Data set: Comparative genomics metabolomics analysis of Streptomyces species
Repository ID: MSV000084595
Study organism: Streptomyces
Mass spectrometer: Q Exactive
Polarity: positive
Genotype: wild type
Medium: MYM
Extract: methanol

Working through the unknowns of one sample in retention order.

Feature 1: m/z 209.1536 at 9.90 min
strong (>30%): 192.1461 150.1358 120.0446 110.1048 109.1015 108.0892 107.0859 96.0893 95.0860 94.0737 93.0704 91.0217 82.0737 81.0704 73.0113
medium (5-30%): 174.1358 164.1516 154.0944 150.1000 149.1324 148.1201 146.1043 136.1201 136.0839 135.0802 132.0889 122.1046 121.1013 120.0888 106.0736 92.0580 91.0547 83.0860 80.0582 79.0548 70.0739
Likely formula C13H20O2 ([M+H]+, ion C13H21O2+). Some main peaks are unassigned, so the spectrum may be mixed.

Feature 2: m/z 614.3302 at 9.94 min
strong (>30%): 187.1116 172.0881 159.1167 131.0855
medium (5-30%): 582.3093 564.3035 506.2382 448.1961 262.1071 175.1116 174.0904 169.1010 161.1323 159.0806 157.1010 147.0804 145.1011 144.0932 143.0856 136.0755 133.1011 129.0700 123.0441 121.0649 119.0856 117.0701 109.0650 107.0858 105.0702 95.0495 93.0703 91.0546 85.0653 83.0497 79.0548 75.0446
Best ion formula, uncertain: C34H48NO9+.
Peaks:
- m/z 582.3093 C33H44NO8+
- m/z 506.2382 C26H36NO9+
- m/z 448.1961 C23H30NO8+
- m/z 262.1071 C14H16NO4+
- m/z 187.1116 C13H15O+
- m/z 175.1116 C12H15O+
- m/z 172.0881 C12H12O+•
- m/z 169.1010 C13H13+
- m/z 161.1323 C12H17+
- m/z 159.1167 C12H15+
- m/z 159.0806 C11H11O+
- m/z 157.1010 C12H13+
- m/z 147.0804 C10H11O+
- m/z 145.1011 C11H13+
- m/z 144.0932 C11H12+•
- m/z 143.0856 C11H11+
- m/z 133.1011 C10H13+
- m/z 131.0855 C10H11+
- m/z 129.0700 C10H9+
- m/z 123.0441 C7H7O2+
- m/z 121.0649 C8H9O+
- m/z 119.0856 C9H11+
- m/z 117.0701 C9H9+
- m/z 109.0650 C7H9O+
- m/z 107.0858 C8H11+
- m/z 105.0702 C8H9+
- m/z 95.0495 C6H7O+
- m/z 93.0703 C7H9+
- m/z 91.0546 C7H7+
- m/z 85.0653 C5H9O+
- m/z 83.0497 C5H7O+
- m/z 79.0548 C6H7+
- m/z 75.0446 C3H7O2+

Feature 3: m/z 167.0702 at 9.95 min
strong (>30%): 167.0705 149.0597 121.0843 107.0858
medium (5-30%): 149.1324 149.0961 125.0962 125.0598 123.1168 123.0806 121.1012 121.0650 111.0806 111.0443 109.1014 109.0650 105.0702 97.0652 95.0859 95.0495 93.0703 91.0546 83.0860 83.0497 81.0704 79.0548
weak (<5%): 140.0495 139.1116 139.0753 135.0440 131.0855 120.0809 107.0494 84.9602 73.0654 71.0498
Likely formula C9H10O3 ([M+H]+, ion C9H11O3+).
Peaks:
- m/z 167.0705 C9H11O3+ precursor
- m/z 149.0597 C9H9O2+
- m/z 139.0753 C8H11O2+
- m/z 135.0440 C8H7O2+
- m/z 125.0598 C7H9O2+
- m/z 123.0806 C8H11O+
- m/z 121.0650 C8H9O+
- m/z 111.0806 C7H11O+
- m/z 111.0443 C6H7O2+
- m/z 109.0650 C7H9O+
- m/z 107.0494 C7H7O+
- m/z 105.0702 C8H9+
- m/z 97.0652 C6H9O+
- m/z 95.0859 C7H11+
- m/z 95.0495 C6H7O+
- m/z 93.0703 C7H9+
- m/z 91.0546 C7H7+
- m/z 83.0860 C6H11+
- m/z 83.0497 C5H7O+
- m/z 81.0704 C6H9+
- m/z 79.0548 C6H7+

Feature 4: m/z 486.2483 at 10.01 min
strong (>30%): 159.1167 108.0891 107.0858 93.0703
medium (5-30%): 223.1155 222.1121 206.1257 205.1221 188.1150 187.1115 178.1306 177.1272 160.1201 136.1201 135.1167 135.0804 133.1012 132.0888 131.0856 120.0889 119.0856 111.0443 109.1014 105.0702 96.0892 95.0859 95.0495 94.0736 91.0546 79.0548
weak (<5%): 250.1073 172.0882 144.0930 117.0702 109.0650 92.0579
Best ion formula, uncertain: C27H36NO7+.
Peaks:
- m/z 222.1121 C12H16NO3+
- m/z 205.1221 C13H17O2+
- m/z 187.1115 C13H15O+
- m/z 177.1272 C12H17O+
- m/z 159.1167 C12H15+
- m/z 135.1167 C10H15+
- m/z 135.0804 C9H11O+
- m/z 133.1012 C10H13+
- m/z 131.0856 C10H11+
- m/z 119.0856 C9H11+
- m/z 117.0702 C9H9+
- m/z 111.0443 C6H7O2+
- m/z 109.1014 C8H13+
- m/z 109.0650 C7H9O+
- m/z 107.0858 C8H11+
- m/z 105.0702 C8H9+
- m/z 95.0859 C7H11+
- m/z 95.0495 C6H7O+
- m/z 93.0703 C7H9+
- m/z 91.0546 C7H7+
- m/z 79.0548 C6H7+

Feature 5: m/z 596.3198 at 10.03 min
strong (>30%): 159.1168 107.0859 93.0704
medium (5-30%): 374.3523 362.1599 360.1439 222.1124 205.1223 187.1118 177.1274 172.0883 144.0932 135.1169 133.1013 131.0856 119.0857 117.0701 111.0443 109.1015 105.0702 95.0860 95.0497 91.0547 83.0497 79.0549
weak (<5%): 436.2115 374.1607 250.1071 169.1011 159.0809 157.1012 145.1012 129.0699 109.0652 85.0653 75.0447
Fragments with one fitting formula: 159.1168 C12H15+, 135.1169 C10H15+, 133.1013 C10H13+, 131.0856 C10H11+, 119.0857 C9H11+, 117.0701 C9H9+, 111.0443 C6H7O2+, 109.1015 C8H13+, 107.0859 C8H11+, 105.0702 C8H9+, 95.0860 C7H11+, 95.0497 C6H7O+, 93.0704 C7H9+, 91.0547 C7H7+, 83.0497 C5H7O+, 79.0549 C6H7+. Formula candidates: C34H46NO8+ (score 0.09, explains 100%). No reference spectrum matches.

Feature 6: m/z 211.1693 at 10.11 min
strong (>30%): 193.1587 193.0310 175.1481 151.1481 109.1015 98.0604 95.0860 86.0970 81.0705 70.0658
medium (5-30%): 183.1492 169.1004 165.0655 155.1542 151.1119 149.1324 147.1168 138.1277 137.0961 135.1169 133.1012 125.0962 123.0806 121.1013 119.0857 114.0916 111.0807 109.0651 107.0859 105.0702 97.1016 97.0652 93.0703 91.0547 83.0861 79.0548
Neutral losses: H2O to 193.1587, 2 H2O to 175.1481, C2H4O2 to 151.1481. Fragments with one fitting formula: 155.1542 C9H19N2+, 151.1481 C11H19+, 151.1119 C10H15O+, 149.1324 C11H17+, 138.1277 C9H16N+, 137.0961 C9H13O+, 135.1169 C10H15+, 125.0962 C8H13O+, 123.0806 C8H11O+, 121.1013 C9H13+, 111.0807 C7H11O+, 109.1015 C8H13+, 109.0651 C7H9O+, 107.0859 C8H11+, 97.1016 C7H13+, 97.0652 C6H9O+, 95.0860 C7H11+, 93.0703 C7H9+, 83.0861 C6H11+, 81.0705 C6H9+, 79.0548 C6H7+. Formula: undetermined. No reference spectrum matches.

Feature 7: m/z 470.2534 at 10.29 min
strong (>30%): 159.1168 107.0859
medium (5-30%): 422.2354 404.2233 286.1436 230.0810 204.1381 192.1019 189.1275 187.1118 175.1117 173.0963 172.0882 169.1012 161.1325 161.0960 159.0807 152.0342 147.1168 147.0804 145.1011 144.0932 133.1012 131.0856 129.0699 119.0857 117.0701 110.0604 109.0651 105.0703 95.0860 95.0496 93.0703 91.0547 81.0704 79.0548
Best ion formula, uncertain: C27H36NO6+.
Peaks:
- m/z 404.2233 C26H30NO3+
- m/z 286.1436 C17H20NO3+
- m/z 230.0810 C13H12NO3+
- m/z 204.1381 C13H18NO+
- m/z 192.1019 C11H14NO2+
- m/z 189.1275 C13H17O+
- m/z 187.1118 C13H15O+
- m/z 175.1117 C12H15O+
- m/z 173.0963 C12H13O+
- m/z 172.0882 C12H12O+•
- m/z 169.1012 C13H13+
- m/z 161.1325 C12H17+
- m/z 161.0960 C11H13O+
- m/z 159.1168 C12H15+
- m/z 159.0807 C11H11O+
- m/z 152.0342 C7H6NO3+
- m/z 147.1168 C11H15+
- m/z 147.0804 C10H11O+
- m/z 145.1011 C11H13+
- m/z 133.1012 C10H13+
- m/z 131.0856 C10H11+
- m/z 129.0699 C10H9+
- m/z 119.0857 C9H11+
- m/z 117.0701 C9H9+
- m/z 110.0604 C6H8NO+
- m/z 109.0651 C7H9O+
- m/z 107.0859 C8H11+
- m/z 105.0703 C8H9+
- m/z 95.0860 C7H11+
- m/z 95.0496 C6H7O+
- m/z 93.0703 C7H9+
- m/z 91.0547 C7H7+
- m/z 81.0704 C6H9+
- m/z 79.0548 C6H7+

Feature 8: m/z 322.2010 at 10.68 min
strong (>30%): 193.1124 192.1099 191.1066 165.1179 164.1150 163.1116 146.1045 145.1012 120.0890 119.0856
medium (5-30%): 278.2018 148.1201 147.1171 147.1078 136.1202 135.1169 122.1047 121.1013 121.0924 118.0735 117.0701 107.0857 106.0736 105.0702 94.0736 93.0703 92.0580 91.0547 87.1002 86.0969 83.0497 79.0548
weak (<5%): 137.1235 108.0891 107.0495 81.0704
The ion is C18H28NO4+. Some main peaks are unassigned, so the spectrum may be mixed.

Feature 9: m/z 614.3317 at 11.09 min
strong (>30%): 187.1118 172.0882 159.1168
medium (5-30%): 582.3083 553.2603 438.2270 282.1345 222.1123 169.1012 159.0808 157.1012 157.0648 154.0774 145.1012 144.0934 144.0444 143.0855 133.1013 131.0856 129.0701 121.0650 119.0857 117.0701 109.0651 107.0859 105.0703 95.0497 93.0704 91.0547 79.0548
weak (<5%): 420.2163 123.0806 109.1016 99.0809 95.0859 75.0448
Best ion formula, uncertain: C34H48NO9+.
Peaks:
- m/z 582.3083 C33H44NO8+
- m/z 438.2270 C26H32NO5+
- m/z 420.2163 C26H30NO4+
- m/z 282.1345 C14H20NO5+
- m/z 222.1123 C12H16NO3+
- m/z 187.1118 C13H15O+
- m/z 172.0882 C12H12O+•
- m/z 169.1012 C13H13+
- m/z 159.1168 C12H15+
- m/z 159.0808 C11H11O+
- m/z 157.1012 C12H13+
- m/z 157.0648 C11H9O+
- m/z 145.1012 C11H13+
- m/z 144.0934 C11H12+•
- m/z 143.0855 C11H11+
- m/z 133.1013 C10H13+
- m/z 131.0856 C10H11+
- m/z 129.0701 C10H9+
- m/z 123.0806 C8H11O+
- m/z 121.0650 C8H9O+
- m/z 119.0857 C9H11+
- m/z 117.0701 C9H9+
- m/z 109.1016 C8H13+
- m/z 109.0651 C7H9O+
- m/z 107.0859 C8H11+
- m/z 105.0703 C8H9+
- m/z 99.0809 C6H11O+
- m/z 95.0859 C7H11+
- m/z 95.0497 C6H7O+
- m/z 93.0704 C7H9+
- m/z 91.0547 C7H7+
- m/z 79.0548 C6H7+
- m/z 75.0448 C3H7O2+

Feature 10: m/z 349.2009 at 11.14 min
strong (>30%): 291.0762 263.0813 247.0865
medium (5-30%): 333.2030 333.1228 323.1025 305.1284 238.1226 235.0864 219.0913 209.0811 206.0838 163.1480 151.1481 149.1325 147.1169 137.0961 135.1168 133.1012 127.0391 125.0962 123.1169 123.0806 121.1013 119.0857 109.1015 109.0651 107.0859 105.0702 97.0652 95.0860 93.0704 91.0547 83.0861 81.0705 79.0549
Best ion formula, uncertain: C20H29O5+. Some main peaks are unassigned, so the spectrum may be mixed.

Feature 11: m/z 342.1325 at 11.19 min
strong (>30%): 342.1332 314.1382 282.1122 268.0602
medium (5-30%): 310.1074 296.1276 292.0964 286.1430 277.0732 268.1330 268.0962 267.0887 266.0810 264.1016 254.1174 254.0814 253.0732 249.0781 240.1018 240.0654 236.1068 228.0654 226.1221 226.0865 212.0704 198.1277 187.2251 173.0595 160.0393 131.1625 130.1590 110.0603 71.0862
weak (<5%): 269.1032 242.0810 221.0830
Best ion formula, uncertain: C19H20NO5+.
Peaks:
- m/z 342.1332 C19H20NO5+ precursor
- m/z 314.1382 C18H20NO4+
- m/z 310.1074 C18H16NO4+
- m/z 282.1122 C17H16NO3+
- m/z 268.1330 C17H18NO2+
- m/z 268.0602 C15H10NO4+
- m/z 266.0810 C16H12NO3+
- m/z 264.1016 C17H14NO2+
- m/z 254.1174 C16H16NO2+
- m/z 254.0814 C15H12NO3+
- m/z 253.0732 C15H11NO3+•
- m/z 242.0810 C14H12NO3+
- m/z 240.1018 C15H14NO2+
- m/z 240.0654 C14H10NO3+
- m/z 236.1068 C16H14NO+
- m/z 228.0654 C13H10NO3+
- m/z 226.1221 C15H16NO+
- m/z 226.0865 C14H12NO2+
- m/z 212.0704 C13H10NO2+
- m/z 198.1277 C14H16N+
- m/z 173.0595 C11H9O2+
- m/z 160.0393 C9H6NO2+
- m/z 110.0603 C6H8NO+
- m/z 71.0862 C5H11+

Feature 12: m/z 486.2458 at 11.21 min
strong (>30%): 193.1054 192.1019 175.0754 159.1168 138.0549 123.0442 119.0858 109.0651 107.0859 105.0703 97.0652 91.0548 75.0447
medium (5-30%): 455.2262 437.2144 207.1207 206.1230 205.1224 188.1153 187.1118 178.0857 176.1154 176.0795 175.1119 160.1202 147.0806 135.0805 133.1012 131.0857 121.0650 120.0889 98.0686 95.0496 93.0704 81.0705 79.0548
Fragments with one fitting formula: 159.1168 C12H15+, 138.0549 C7H8NO2+, 135.0805 C9H11O+, 133.1012 C10H13+, 131.0857 C10H11+, 123.0442 C7H7O2+, 121.0650 C8H9O+, 119.0858 C9H11+, 109.0651 C7H9O+, 107.0859 C8H11+, 105.0703 C8H9+, 97.0652 C6H9O+, 95.0496 C6H7O+, 93.0704 C7H9+, 91.0548 C7H7+, 81.0705 C6H9+, 79.0548 C6H7+, 75.0447 C3H7O2+. Often a marker: 91.0548 (benzyl or tropylium); isomers are possible. Formula candidates: C25H37NNaO7+ (score 0.18, explains 91%); C31H36NO2S+ (score 0.09, explains 96%). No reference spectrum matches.

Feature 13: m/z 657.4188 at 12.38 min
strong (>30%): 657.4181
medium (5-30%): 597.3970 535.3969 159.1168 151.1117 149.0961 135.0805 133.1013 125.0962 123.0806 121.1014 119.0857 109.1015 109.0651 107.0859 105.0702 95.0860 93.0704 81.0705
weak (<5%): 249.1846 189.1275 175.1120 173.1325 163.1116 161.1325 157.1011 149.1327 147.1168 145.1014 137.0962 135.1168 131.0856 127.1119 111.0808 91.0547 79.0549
Fragments with one fitting formula: 173.1325 C13H17+, 163.1116 C11H15O+, 161.1325 C12H17+, 159.1168 C12H15+, 157.1011 C12H13+, 151.1117 C10H15O+, 149.1327 C11H17+, 149.0961 C10H13O+, 147.1168 C11H15+, 145.1014 C11H13+, 137.0962 C9H13O+, 135.1168 C10H15+, 135.0805 C9H11O+, 133.1013 C10H13+, 131.0856 C10H11+, 127.1119 C8H15O+, 125.0962 C8H13O+, 123.0806 C8H11O+, 121.1014 C9H13+, 119.0857 C9H11+, 111.0808 C7H11O+, 109.1015 C8H13+, 109.0651 C7H9O+, 107.0859 C8H11+, 105.0702 C8H9+, 95.0860 C7H11+, 93.0704 C7H9+, 91.0547 C7H7+, 81.0705 C6H9+, 79.0549 C6H7+. Often a marker: 91.0547 (benzyl or tropylium); isomers are possible. Formula: undetermined. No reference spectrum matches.

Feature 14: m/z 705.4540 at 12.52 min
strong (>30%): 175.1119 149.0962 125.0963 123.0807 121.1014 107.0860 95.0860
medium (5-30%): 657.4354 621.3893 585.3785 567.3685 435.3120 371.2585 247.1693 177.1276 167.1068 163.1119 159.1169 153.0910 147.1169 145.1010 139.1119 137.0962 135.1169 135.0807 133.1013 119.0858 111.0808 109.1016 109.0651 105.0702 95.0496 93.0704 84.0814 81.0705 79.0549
Fragments with one fitting formula: 163.1119 C11H15O+, 159.1169 C12H15+, 149.0962 C10H13O+, 147.1169 C11H15+, 145.1010 C11H13+, 139.1119 C9H15O+, 137.0962 C9H13O+, 135.1169 C10H15+, 135.0807 C9H11O+, 133.1013 C10H13+, 125.0963 C8H13O+, 123.0807 C8H11O+, 121.1014 C9H13+, 119.0858 C9H11+, 111.0808 C7H11O+, 109.1016 C8H13+, 109.0651 C7H9O+, 107.0860 C8H11+, 105.0702 C8H9+, 95.0860 C7H11+, 95.0496 C6H7O+, 93.0704 C7H9+, 84.0814 C5H10N+, 81.0705 C6H9+, 79.0549 C6H7+. Formula: undetermined. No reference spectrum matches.

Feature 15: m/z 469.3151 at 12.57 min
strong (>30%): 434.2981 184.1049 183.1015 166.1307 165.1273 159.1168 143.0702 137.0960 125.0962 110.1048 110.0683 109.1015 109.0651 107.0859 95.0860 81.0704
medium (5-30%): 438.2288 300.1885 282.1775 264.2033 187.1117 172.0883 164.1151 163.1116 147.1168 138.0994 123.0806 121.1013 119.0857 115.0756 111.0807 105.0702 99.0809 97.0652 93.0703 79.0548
Fragments with one fitting formula: 165.1273 C11H17O+, 163.1116 C11H15O+, 159.1168 C12H15+, 147.1168 C11H15+, 143.0702 C7H11O3+, 137.0960 C9H13O+, 125.0962 C8H13O+, 123.0806 C8H11O+, 121.1013 C9H13+, 119.0857 C9H11+, 115.0756 C6H11O2+, 111.0807 C7H11O+, 109.1015 C8H13+, 109.0651 C7H9O+, 107.0859 C8H11+, 105.0702 C8H9+, 99.0809 C6H11O+, 97.0652 C6H9O+, 95.0860 C7H11+, 93.0703 C7H9+, 81.0704 C6H9+, 79.0548 C6H7+. Formula candidates: C26H45O7+ (score 0.27, explains 72%). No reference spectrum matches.

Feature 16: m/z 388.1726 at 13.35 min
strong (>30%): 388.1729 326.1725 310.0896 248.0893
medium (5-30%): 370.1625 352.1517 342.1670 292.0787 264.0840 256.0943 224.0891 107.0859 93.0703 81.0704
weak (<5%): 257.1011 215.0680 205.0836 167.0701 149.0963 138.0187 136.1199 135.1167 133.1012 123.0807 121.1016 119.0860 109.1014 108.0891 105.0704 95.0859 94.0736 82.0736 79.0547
Likely formula C19H27NO6 ([M+Na]+, ion C19H27NNaO6+).
Ranked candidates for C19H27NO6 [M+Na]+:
- Harzianic acid, CCCC=CC=CC(O)=C1C(=O)C(CC(O)(C(=O)O)C(C)C)N(C)C1=O, p=0.44
- CCCC=CC=CC(O)=C1C(=O)NC(CC(O)(C(=O)O)C(C)CC)C1=O (in silico), p=0.03
- not listed, p=0.53
Peaks:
- m/z 388.1729 C19H27NNaO6+ precursor
- m/z 370.1625 C19H25NNaO5+
- m/z 326.1725 C18H25NNaO3+
- m/z 292.0787 C12H15NNaO6+
- m/z 264.0840 C11H15NNaO5+
- m/z 256.0943 C13H15NNaO3+
- m/z 248.0893 C11H15NNaO4+
- m/z 224.0891 C9H15NNaO4+
- m/z 215.0680 C11H12NaO3+
- m/z 138.0187 C6H4NO3+
- m/z 133.1012 C10H13+
- m/z 123.0807 C8H11O+
- m/z 107.0859 C8H11+
- m/z 95.0859 C7H11+
- m/z 93.0703 C7H9+
- m/z 81.0704 C6H9+
